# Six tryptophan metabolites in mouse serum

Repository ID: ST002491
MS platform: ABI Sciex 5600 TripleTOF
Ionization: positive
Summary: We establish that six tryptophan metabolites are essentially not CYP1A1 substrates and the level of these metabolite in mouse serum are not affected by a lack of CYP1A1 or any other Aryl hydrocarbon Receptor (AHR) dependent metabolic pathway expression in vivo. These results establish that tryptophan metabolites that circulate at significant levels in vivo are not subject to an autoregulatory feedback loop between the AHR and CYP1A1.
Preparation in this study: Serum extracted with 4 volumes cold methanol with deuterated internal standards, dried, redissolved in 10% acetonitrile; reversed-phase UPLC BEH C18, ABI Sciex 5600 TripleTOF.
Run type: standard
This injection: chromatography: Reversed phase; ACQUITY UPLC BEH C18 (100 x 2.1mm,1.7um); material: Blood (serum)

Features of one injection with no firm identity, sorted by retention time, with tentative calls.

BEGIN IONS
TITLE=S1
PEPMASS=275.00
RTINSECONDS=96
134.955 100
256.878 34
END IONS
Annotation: Reads as inorganic or metal-containing ion. This scan alone may not settle the call. (p = 0.78)

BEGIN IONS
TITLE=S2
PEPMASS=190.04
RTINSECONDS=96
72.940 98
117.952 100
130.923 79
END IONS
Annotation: Reads as inorganic or metal-containing ion. This scan alone may not settle the call. (p = 0.78)

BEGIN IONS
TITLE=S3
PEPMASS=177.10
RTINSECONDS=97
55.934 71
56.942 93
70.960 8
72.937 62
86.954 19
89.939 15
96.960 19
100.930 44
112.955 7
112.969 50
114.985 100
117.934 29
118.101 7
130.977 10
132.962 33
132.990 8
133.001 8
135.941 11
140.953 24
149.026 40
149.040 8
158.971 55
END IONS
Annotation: Reads as inorganic or metal-containing ion. (p = 0.80)

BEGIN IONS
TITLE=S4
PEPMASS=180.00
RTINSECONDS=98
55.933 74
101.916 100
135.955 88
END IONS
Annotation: Reads as inorganic or metal-containing ion. This scan alone may not settle the call. (p = 0.78)

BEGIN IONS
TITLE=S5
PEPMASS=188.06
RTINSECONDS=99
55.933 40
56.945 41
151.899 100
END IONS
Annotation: Reads as inorganic or metal-containing ion. This scan alone may not settle the call. (p = 0.78)

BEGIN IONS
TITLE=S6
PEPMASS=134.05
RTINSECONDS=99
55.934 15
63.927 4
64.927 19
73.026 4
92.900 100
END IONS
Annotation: Reads as inorganic or metal-containing ion. (p = 0.80)

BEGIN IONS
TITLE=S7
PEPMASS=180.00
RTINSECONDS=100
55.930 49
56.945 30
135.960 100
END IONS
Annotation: Reads as inorganic or metal-containing ion. This scan alone may not settle the call. (p = 0.78)

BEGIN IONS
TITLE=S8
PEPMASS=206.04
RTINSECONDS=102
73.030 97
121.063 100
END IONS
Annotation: Reads as inorganic or metal-containing ion. This scan alone may not settle the call. (p = 0.78)

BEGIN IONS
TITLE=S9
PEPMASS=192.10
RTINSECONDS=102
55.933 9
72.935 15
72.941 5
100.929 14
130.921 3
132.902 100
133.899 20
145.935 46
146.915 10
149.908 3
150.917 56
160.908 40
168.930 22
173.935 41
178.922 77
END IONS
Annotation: Reads as inorganic or metal-containing ion. (p = 0.80)

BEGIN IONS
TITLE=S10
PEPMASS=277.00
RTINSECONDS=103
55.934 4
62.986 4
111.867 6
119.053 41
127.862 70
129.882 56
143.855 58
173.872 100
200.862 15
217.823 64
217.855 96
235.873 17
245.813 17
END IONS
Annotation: Reads as inorganic or metal-containing ion. (p = 0.80)

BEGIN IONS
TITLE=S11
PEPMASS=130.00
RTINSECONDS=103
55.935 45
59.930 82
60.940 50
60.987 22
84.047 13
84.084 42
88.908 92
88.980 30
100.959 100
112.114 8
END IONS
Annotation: Reads as inorganic or metal-containing ion. (p = 0.80)

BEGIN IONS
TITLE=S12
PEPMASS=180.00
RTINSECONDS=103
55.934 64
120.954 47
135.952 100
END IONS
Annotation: Reads as inorganic or metal-containing ion. This scan alone may not settle the call. (p = 0.78)

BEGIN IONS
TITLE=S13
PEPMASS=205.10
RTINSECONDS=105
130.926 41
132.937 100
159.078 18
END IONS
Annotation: Reads as inorganic or metal-containing ion. This scan alone may not settle the call. (p = 0.78)

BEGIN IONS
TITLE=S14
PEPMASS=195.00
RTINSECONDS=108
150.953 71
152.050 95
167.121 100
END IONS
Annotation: Reads as inorganic or metal-containing ion. This scan alone may not settle the call. (p = 0.78)

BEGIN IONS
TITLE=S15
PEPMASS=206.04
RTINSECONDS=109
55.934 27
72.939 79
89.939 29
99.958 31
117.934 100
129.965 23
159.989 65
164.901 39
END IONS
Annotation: Reads as inorganic or metal-containing ion. This scan alone may not settle the call. (p = 0.78)

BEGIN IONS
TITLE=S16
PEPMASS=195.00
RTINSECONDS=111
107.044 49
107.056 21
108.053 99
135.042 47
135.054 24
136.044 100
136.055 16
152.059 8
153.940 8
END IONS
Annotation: Reads as inorganic or metal-containing ion. This scan alone may not settle the call. (p = 0.78)

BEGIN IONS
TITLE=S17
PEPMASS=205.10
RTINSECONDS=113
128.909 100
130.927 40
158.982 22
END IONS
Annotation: Reads as inorganic or metal-containing ion. This scan alone may not settle the call. (p = 0.78)

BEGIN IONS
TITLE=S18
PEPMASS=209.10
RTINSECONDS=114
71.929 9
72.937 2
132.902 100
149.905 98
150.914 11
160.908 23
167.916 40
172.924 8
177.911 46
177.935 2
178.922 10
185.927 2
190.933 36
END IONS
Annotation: Reads as inorganic or metal-containing ion. (p = 0.80)

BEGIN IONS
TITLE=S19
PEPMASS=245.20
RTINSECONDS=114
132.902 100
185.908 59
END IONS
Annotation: Reads as inorganic or metal-containing ion. This scan alone may not settle the call. (p = 0.78)

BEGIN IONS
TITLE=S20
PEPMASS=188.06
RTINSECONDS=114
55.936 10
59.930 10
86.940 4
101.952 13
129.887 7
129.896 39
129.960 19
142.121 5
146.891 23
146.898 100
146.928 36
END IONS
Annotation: Reads as inorganic or metal-containing ion. (p = 0.80)

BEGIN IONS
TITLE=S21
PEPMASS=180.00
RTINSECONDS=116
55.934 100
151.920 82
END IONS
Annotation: Reads as inorganic or metal-containing ion. This scan alone may not settle the call. (p = 0.78)

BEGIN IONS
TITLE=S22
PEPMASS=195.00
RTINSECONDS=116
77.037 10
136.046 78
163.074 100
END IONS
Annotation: Reads as inorganic or metal-containing ion. This scan alone may not settle the call. (p = 0.78)
